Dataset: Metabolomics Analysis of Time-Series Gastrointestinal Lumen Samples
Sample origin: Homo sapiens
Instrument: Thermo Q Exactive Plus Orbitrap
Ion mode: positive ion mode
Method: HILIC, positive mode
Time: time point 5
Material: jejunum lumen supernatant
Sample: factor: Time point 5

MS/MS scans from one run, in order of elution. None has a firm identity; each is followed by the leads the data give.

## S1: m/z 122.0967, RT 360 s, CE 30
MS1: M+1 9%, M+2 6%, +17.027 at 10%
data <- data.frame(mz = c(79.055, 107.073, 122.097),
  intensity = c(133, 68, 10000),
  annotation = c("C6H7+ loss of C2H5N", "C7H9N+•", "precursor"))
Annotation: Ion C8H12N+, likely [M+H]+ of C8H11N; structure open. This scan alone may not settle the call. (p = 0.72).
Structure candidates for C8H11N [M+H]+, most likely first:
  2,4,6-Trimethylpyridine, Cc1cc(C)nc(C)c1 (37%)
  2,6-Xylidine, Cc1cccc(C)c1N (6%)
  not listed (57%)

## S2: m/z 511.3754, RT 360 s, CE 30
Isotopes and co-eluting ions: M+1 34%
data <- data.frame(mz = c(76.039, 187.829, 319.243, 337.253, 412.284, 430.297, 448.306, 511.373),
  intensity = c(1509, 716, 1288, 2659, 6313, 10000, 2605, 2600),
  annotation = c("C2H6NO2+", NA, NA, NA, "C26H38NO3+ loss of C2H13NO3", "C26H40NO4+ loss of C2H11NO2", "C26H42NO5+ loss of C2H9NO", "precursor"))
Annotation: Ion C28H51N2O6+, likely [M+NH4]+ of C28H47NO6; structure open. This scan alone may not settle the call. (p = 0.78).
Structure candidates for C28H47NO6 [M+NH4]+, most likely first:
  CCOC(=O)CNC(=O)CCC(C)C1CCC2C3C(O)CC4CC(O)CCC4(C)C3CC(O)C12C (29%)
  not listed (71%)

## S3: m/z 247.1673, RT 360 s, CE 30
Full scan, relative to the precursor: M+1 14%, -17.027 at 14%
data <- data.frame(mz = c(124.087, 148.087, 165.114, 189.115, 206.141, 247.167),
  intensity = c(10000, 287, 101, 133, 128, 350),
  annotation = c("C6H10N3+", NA, NA, NA, NA, "precursor"))
Annotation: Ion formula probably C12H19N6+. (p = 0.74)

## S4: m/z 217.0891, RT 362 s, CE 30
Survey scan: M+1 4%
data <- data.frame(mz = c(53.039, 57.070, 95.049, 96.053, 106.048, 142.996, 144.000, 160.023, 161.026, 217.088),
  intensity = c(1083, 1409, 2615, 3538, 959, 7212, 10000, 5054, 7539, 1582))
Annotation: Probably not a sample metabolite as such: magnesium adduct ion, MgC4H16N3O4Na+. (p = 0.55)

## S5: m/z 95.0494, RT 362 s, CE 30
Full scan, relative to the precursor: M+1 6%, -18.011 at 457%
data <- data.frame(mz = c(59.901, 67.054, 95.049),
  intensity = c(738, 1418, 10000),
  annotation = c(NA, "C5H7+ loss of CO", "precursor"))
Annotation: The ion is C6H7O+. This scan alone may not settle the call. (p = 0.98).
Structure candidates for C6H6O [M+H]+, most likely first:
  Phenol, Oc1ccccc1 (41%)
  bicyclo[3.1.0]hex-1(5)-en-6-one, O=c1c2c1CCC2 (3%)
  not listed (56%)

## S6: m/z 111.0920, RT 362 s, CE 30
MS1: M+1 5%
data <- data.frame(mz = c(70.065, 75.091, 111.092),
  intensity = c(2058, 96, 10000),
  annotation = c("C4H8N+ loss of C2H3N", NA, "precursor"))
Annotation: The ion is C6H11N2+. This scan alone may not settle the call. (p = 0.97)

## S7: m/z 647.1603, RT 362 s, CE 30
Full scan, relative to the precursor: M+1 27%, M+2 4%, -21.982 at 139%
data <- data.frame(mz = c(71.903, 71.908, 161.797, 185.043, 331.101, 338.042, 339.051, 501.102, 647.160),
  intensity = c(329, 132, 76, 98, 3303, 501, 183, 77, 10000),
  annotation = c(NA, NA, NA, NA, "C12H20NaO9+", "C18H10O7+•", "C18H11O7+", NA, "precursor"))
Annotation: Likely isorhamnetin-3-O-rutinoside, COc1cc(-c2oc3cc(O)cc(O)c3c(=O)c2OC2OC(COC3OC(C)C(O)C(O)C3O)C(O)C(O)C2O)ccc1O or a close isomer (C28H32O16, [M+Na]+). (p = 0.87)

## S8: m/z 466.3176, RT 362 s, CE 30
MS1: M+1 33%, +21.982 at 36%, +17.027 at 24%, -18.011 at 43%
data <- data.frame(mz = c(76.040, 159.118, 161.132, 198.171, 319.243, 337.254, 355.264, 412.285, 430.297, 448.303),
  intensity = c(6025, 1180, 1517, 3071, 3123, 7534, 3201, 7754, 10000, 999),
  annotation = c("C2H6NO2+", "C12H15+", "C12H17+", NA, "C24H31+", "C24H33O+", "C24H35O2+", "C26H38NO3+ loss of 3 H2O", "C26H40NO4+ loss of 2 H2O", NA))
Annotation: Tentatively glycohyocholic acid, CC(CCC(=O)NCC(=O)O)C1CCC2C3C(O)C(O)C4CC(O)CCC4(C)C3CCC12C (C26H43NO6, [M+H]+). (p = 0.65).
Structure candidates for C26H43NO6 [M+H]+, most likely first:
  glycohyocholic acid, CC(CCC(=O)NCC(=O)O)C1CCC2C3C(O)C(O)C4CC(O)CCC4(C)C3CCC12C (65%)
  not listed (35%)

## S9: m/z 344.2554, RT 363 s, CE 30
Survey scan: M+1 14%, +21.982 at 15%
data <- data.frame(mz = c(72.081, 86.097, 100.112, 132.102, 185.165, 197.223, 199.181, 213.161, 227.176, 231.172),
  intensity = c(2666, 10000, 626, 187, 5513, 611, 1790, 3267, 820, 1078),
  annotation = c("C4H10N+", "C5H12N+", "C6H14N+", NA, "C10H21N2O+", NA, "C11H23N2O+", "C11H21N2O2+", "C12H23N2O2+", NA))
Annotation: Tentatively Val-Leu-Ile, CCC(C)C(NC(=O)C(CC(C)C)NC(=O)C(N)C(C)C)C(=O)O or a related isomer (C17H33N3O4, [M+H]+). Likely class: Polypeptides. (p = 0.51)

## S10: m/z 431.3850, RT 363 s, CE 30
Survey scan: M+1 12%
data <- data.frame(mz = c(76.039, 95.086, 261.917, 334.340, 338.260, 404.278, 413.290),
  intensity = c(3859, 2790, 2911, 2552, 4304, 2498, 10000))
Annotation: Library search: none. Formula: undetermined. Small ions: 95.086 C7H11+, 76.039 C2H6NO2+.

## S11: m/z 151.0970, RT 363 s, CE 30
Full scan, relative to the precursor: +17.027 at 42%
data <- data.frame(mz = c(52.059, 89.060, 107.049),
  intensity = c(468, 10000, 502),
  annotation = c(NA, "C4H9O2+ loss of C2H6O2", NA))
Annotation: Ion C6H15O4+, likely [M+H]+ of C6H14O4; structure open. (p = 0.87).
Structure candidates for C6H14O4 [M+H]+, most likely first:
  Triethylene glycol, OCCOCCOCCO (41%)
  not listed (59%)

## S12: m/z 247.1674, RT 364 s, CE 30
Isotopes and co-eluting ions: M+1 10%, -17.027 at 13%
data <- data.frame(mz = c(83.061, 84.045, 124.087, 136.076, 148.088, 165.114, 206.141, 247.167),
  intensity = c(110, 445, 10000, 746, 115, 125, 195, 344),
  annotation = c(NA, NA, "C6H10N3+", NA, NA, NA, NA, "precursor"))
Annotation: The ion is C12H19N6+. This scan alone may not settle the call. (p = 0.97)

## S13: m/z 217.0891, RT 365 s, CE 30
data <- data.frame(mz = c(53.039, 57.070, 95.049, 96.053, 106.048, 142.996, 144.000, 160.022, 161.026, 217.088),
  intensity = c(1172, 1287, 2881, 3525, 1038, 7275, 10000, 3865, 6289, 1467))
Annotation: Probably not a sample metabolite as such: magnesium adduct ion, MgC4H16N3O4Na+. (p = 0.55)

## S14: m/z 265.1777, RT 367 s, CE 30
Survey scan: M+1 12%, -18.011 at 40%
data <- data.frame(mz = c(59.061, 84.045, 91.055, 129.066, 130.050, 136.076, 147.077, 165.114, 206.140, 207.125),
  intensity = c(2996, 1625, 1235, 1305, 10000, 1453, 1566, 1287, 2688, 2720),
  annotation = c("C2H7N2+", "C4H6NO+", "C7H7+", NA, NA, "C8H10NO+", NA, "C8H13N4+", "C10H16N5+ loss of C2H5NO", "C10H15N4O+ loss of C2H6N2"))
Annotation: Ion formula probably C12H21N6O+. Another ion of the same compound would help confirm this. (p = 0.67)

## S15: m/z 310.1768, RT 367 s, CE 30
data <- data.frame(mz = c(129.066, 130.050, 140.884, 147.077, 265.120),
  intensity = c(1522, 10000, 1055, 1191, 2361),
  annotation = c("C5H9N2O2+", "C5H8NO3+", NA, "C5H11N2O3+", NA))
Annotation: Ion formula probably C15H24N3O4+. (p = 0.71)
